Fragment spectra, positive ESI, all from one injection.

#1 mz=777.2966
299.138 : 100 (C17H19N2O3+)
475.169 : 36 (C23H27N2O9+)
300.143 : 19
303.133 : 13 (C16H19N2O4+)
285.118 : 12
301.157 : 10
476.173 : 9
414.300 : 7
343.165 : 6 (C19H23N2O4+)
116.065 : 6
255.114 : 5
591.317 : 5
241.131 : 4
303.165 : 4 (C12H23N4O5+)
145.102 : 4
431.197 : 4
286.128 : 4 (C13H20NO6+)
602.252 : 4
Annotation?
C39H45N4O13+; most likely C39H44N4O13 as [M+H]+. No structure assigned. Class: Tetrapyrroles and derivatives. Elutes at 6.3 min.

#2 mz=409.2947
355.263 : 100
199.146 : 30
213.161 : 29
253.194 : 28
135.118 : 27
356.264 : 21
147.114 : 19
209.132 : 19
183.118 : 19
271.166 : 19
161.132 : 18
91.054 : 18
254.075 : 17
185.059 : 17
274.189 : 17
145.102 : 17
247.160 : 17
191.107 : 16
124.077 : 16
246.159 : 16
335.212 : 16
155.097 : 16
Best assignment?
Tentative composition C24H41O5+. Much of the strong signal is not assigned to this ion. Elutes at 6.3 min.

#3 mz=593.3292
593.329 : 100 (C33H45N4O6+ (precursor))
343.166 : 30 (C19H23N2O4+)
591.314 : 9
355.260 : 7
344.167 : 6
305.152 : 5 (C21H21O2+)
356.264 : 4
466.234 : 3
203.050 : 3
467.240 : 3 (C28H35O6+)
177.114 : 2
413.266 : 2
465.248 : 2 (C26H33N4O4+)
144.078 : 2
133.085 : 2
373.276 : 2
200.070 : 2 (C12H10NO2+)
158.997 : 1
136.082 : 1
146.100 : 1
188.105 : 1
246.104 : 1
Which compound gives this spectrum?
Tentative composition C33H45N4O6+. A better scan would help confirm this. Elutes at 6.3 min.

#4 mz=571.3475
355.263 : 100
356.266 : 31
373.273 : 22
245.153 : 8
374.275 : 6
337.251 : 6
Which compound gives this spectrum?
C30H51O10+; most likely C30H50O10 as [M+H]+. No structure assigned. Much of the strong signal is not assigned to this ion. Elutes at 6.4 min.

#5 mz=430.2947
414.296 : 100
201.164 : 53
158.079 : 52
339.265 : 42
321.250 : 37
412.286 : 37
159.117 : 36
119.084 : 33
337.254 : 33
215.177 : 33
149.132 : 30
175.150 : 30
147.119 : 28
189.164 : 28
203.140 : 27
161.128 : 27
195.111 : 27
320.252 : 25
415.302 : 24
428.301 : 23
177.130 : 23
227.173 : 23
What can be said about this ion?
Tentative composition C26H40NO4+. Much of the strong signal is not assigned to this ion. Elutes at 6.4 min.

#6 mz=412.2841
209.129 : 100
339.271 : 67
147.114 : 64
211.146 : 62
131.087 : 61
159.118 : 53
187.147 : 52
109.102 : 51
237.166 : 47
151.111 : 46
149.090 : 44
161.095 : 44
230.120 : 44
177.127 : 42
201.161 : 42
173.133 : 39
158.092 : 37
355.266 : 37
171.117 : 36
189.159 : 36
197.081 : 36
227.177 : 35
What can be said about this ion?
Tentative composition C26H38NO3+. May be an in-source fragment. Elutes at 6.4 min.

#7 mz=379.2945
344.258 : 100 (C22H34NO2+ loss of H2O + NH3)
361.285 : 71 (C22H37N2O2+ loss of H2O)
175.075 : 52 (C11H11O2+)
245.188 : 50 (C17H25O+)
151.074 : 50 (C9H11O2+)
147.080 : 49 (C10H11O+)
273.184 : 46
163.074 : 45
175.111 : 37 (C12H15O+)
161.094 : 36
157.098 : 32
135.079 : 31
362.287 : 28
255.170 : 27 (C13H23N2O3+)
203.105 : 27 (C13H15O2+)
345.260 : 27
290.208 : 25
145.101 : 25 (C11H13+)
199.111 : 25 (C14H15O+)
227.179 : 24
109.100 : 23 (C8H13+)
189.090 : 23 (C12H13O2+)
Identity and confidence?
Tentative composition C22H39N2O3+. Elutes at 6.5 min.

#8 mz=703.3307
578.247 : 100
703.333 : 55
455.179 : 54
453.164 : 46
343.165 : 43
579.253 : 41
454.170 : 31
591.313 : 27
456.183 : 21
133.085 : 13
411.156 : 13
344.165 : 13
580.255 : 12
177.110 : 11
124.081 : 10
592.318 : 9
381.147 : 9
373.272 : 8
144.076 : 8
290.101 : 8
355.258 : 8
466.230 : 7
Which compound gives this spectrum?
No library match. Formula candidates: C39H45F2N4O6+, score 0.45. Elutes at 6.5 min.

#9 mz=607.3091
166.086 : 100 (C9H12NO2+)
180.101 : 57 (C10H14NO2+)
301.152 : 43
148.075 : 41 (C9H10NO+)
291.167 : 29
273.159 : 24 (C16H21N2O2+)
287.138 : 20 (C16H19N2O3+)
303.169 : 18 (C17H23N2O3+)
133.086 : 16
288.144 : 14 (C13H22NO6+)
299.137 : 14 (C17H19N2O3+)
303.132 : 14 (C16H19N2O4+)
124.077 : 13
305.150 : 13 (C16H21N2O4+)
167.088 : 13
415.314 : 13
346.160 : 12 (C14H24N3O7+)
357.143 : 12 (C19H21N2O5+)
292.171 : 12
302.158 : 12
347.155 : 11 (C13H23N4O7+)
177.113 : 10
Best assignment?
C33H43N4O7+; most likely C33H42N4O7 as [M+H]+. No structure assigned. Class: Tetrapyrroles and derivatives. Elutes at 6.5 min.

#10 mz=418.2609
161.132 : 100 (C12H17+)
155.106 : 69 (C9H15O2+)
179.142 : 66 (C12H19O+)
135.116 : 51 (C10H15+)
109.101 : 44 (C8H13+)
105.070 : 40 (C8H9+)
279.232 : 39 (C18H31O2+)
122.028 : 39
133.101 : 39 (C10H13+)
137.131 : 32 (C10H17+)
119.085 : 29 (C9H11+)
175.109 : 27
121.100 : 26
166.086 : 25 (C9H12NO2+)
162.043 : 25
91.055 : 24 (C7H7+)
162.134 : 24
187.081 : 23
173.114 : 22
156.116 : 22
151.148 : 21 (C11H19+)
184.112 : 21 (C13H14N+)
Identity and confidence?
C21H40NO5S+; most likely C21H39NO5S as [M+H]+. No structure assigned. A better scan would help confirm this. Elutes at 6.5 min.

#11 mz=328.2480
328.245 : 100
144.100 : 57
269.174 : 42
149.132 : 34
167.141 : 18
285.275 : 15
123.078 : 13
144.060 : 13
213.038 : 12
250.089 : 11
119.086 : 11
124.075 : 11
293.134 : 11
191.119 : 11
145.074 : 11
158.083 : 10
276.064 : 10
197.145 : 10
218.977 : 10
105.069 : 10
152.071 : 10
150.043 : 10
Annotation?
Tentative composition C18H34NO4+. Elutes at 6.5 min.

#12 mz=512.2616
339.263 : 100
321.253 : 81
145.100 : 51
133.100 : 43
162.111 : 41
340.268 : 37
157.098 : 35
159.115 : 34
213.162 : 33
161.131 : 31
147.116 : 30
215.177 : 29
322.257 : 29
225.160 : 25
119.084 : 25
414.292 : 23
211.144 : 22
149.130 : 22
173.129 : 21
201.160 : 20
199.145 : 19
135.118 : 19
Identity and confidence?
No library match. Formula: undetermined. Low-mass fragments fit 161.131 C12H17+, 147.116 C11H15+, 119.084 C9H11+. Elutes at 6.6 min.

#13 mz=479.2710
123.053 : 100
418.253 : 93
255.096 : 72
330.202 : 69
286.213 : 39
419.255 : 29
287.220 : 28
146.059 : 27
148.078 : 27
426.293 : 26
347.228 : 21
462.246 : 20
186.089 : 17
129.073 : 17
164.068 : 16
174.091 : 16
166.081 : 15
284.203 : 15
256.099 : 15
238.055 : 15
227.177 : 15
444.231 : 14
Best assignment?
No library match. Formula candidates: C21H43N4O4S2+, score 0.13. Precursor loses C5H8O4 to 347.228. Elutes at 6.7 min.

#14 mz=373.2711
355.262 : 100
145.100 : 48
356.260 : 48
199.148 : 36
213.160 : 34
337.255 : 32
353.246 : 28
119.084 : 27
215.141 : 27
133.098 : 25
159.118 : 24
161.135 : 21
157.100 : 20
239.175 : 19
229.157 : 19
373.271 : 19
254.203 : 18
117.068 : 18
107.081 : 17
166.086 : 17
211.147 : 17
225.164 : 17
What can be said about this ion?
Tentative composition C24H37O3+. Much of the strong signal is not assigned to this ion. Elutes at 6.7 min.

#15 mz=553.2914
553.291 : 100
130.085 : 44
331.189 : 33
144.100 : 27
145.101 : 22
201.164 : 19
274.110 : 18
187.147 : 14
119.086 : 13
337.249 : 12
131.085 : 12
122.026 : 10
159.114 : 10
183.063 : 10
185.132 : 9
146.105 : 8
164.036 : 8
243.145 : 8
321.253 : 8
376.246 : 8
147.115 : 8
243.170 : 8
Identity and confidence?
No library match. Formula: undetermined. Low-mass fragments fit 145.101 C11H13+, 119.086 C9H11+. Elutes at 6.7 min.

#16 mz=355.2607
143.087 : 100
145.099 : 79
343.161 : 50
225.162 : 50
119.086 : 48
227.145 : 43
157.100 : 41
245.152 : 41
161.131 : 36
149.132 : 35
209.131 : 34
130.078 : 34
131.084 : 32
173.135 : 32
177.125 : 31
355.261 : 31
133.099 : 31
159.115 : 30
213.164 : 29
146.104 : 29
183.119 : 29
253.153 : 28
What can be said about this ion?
Ion formula C24H35O2+; adduct and structure open. A better scan would help confirm this. Elutes at 6.7 min.

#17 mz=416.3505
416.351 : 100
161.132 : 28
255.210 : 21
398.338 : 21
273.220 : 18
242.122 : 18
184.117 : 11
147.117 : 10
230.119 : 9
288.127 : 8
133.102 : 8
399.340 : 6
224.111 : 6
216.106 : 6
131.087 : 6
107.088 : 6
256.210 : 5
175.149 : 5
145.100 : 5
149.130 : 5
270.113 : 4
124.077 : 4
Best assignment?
Ion formula C27H46NO2+; adduct and structure open. A better scan would help confirm this. Elutes at 6.8 min.

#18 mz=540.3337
355.263 : 100
504.312 : 35 (C29H46NO4S+ loss of 2 H2O)
373.270 : 30 (C24H37O3+)
162.112 : 29 (C7H16NO3+)
254.208 : 26
241.189 : 23
166.087 : 23 (C9H12NO2+)
356.262 : 21 (C20H38NO2S+)
505.314 : 21
399.165 : 21
126.021 : 19 (C2H8NO3S+)
253.198 : 19 (C16H29S+)
179.114 : 19
297.167 : 18 (C20H25S+)
316.158 : 18 (C15H26NO4S+)
329.169 : 17
337.247 : 17
189.157 : 16
137.092 : 16
173.131 : 16
187.146 : 16
245.113 : 16
Which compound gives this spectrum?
Tentative composition C29H50NO6S+. A better scan would help confirm this. Elutes at 6.8 min.

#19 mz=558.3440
504.314 : 100 (C29H46NO4S+ loss of 3 H2O)
379.299 : 42 (C27H39O+)
505.315 : 28
253.194 : 20 (C19H25+)
126.022 : 20 (C2H8NO3S+)
145.101 : 18 (C11H13+)
506.313 : 16 (C25H48NO7S+ loss of C4H4)
173.131 : 15
380.301 : 15
241.194 : 14 (C18H25+)
250.109 : 13 (C10H20NO4S+)
109.101 : 10 (C8H13+)
215.178 : 10 (C16H23+)
213.163 : 10 (C16H21+)
187.147 : 10 (C14H19+)
199.147 : 10 (C15H19+)
502.292 : 10
227.179 : 10 (C17H23+)
201.162 : 9 (C15H21+)
522.324 : 9 (C29H48NO5S+ loss of 2 H2O)
267.207 : 9
143.089 : 9 (C8H15S+)
What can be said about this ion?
C29H52NO7S+; most likely C29H51NO7S as [M+H]+. No structure assigned. Class: Steroids and steroid derivatives. Elutes at 6.8 min.
Possible structures for C29H51NO7S [M+H]+ (probability): CC(CCCC(C)C1CCC2C3C(O)CC4CC(O)CCC4(C)C3CC(O)C12C)C(=O)NCCS(=O)(=O)O: 44%; other: 56%

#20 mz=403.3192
385.309 : 100 (C26H41O2+ loss of H2O)
213.165 : 48
253.194 : 43
145.101 : 38 (C11H13+)
171.117 : 36 (C13H15+)
227.178 : 35 (C17H23+)
185.131 : 31
241.194 : 30 (C18H25+)
159.118 : 29
147.115 : 28 (C11H15+)
199.148 : 27 (C15H19+)
149.131 : 27
173.132 : 24 (C13H17+)
133.102 : 22
157.101 : 22 (C12H13+)
254.201 : 20 (C19H26+•)
367.297 : 20 (C26H39O+ loss of 2 H2O)
255.209 : 20 (C19H27+)
161.132 : 19 (C12H17+)
119.086 : 19 (C9H11+)
386.313 : 19
201.164 : 18 (C15H21+)
What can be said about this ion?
Likely CC(CCC(O)CCO)C1CCC2C3C(O)CC4CC(O)CCC4(C)C3CC(O)C12C or a close isomer (C26H46O5, [M+H-2H2O]+). Class: Steroids and steroid derivatives. Elutes at 6.9 min.
Possible structures for C26H46O5 [M+H-2H2O]+ (probability): CC(O)C(O)CCC(C)C1CCC2C3C(O)CC4CC(O)CCC4(C)C3CC(O)C12C: 19%; CC(CCC(O)CCO)C1CCC2C3C(O)CC4CC(O)CCC4(C)C3CC(O)C12C: 13%; other: 68%

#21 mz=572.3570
337.250 : 100 (C24H33O+)
182.079 : 65
504.304 : 65 (C29H44O7+•)
155.070 : 55 (C8H11O3+)
518.325 : 53 (C33H44NO4+ loss of 3 H2O)
213.163 : 53 (C16H21+)
165.054 : 47 (C9H9O3+)
136.076 : 43 (C8H10NO+)
209.130 : 40
319.241 : 39 (C24H31+)
417.205 : 34
102.068 : 33
241.200 : 32
201.164 : 32 (C15H21+)
193.089 : 31 (C14H11N+•)
211.152 : 29
402.178 : 29
447.139 : 27
343.159 : 27
144.075 : 27
145.099 : 26
191.141 : 26
Identity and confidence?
Likely Tyr-CA, CC(CCC(=O)NC(Cc1ccc(O)cc1)C(=O)O)C1CCC2C3C(O)CC4CC(O)CCC4(C)C3CC(O)C12C or a close isomer (C33H49NO7, [M+H]+). Class: Steroids and steroid derivatives. Elutes at 6.9 min.
Possible structures for C33H49NO7 [M+H]+ (probability): Tyr-CA, CC(CCC(=O)NC(Cc1ccc(O)cc1)C(=O)O)C1CCC2C3C(O)CC4CC(O)CCC4(C)C3CC(O)C12C: 38%; other: 62%

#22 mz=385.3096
161.134 : 100
159.116 : 93 (C12H15+)
385.309 : 79 (C26H41O2+ (precursor))
323.268 : 61
213.161 : 57
253.195 : 57 (C19H25+)
133.103 : 56
149.131 : 54 (C11H17+)
163.147 : 54
241.196 : 53 (C18H25+)
145.100 : 50 (C11H13+)
281.226 : 50 (C21H29+)
189.160 : 47
187.147 : 45 (C14H19+)
121.100 : 44 (C9H13+)
119.086 : 42 (C9H11+)
171.115 : 40 (C13H15+)
135.118 : 37
143.082 : 36
105.069 : 35 (C8H9+)
107.088 : 33
211.148 : 31 (C16H19+)
What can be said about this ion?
Ion formula C26H41O2+; adduct and structure open. Class: Steroids and steroid derivatives. Elutes at 6.9 min.

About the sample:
Listed for the study as a whole: Homo sapiens, Rattus norvegicus
Acquired on: maXis
Preparation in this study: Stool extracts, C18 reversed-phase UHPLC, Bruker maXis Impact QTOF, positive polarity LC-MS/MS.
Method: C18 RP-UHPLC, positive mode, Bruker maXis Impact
Material: stool
Study: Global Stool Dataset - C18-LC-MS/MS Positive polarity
Keywords: Stool
Repository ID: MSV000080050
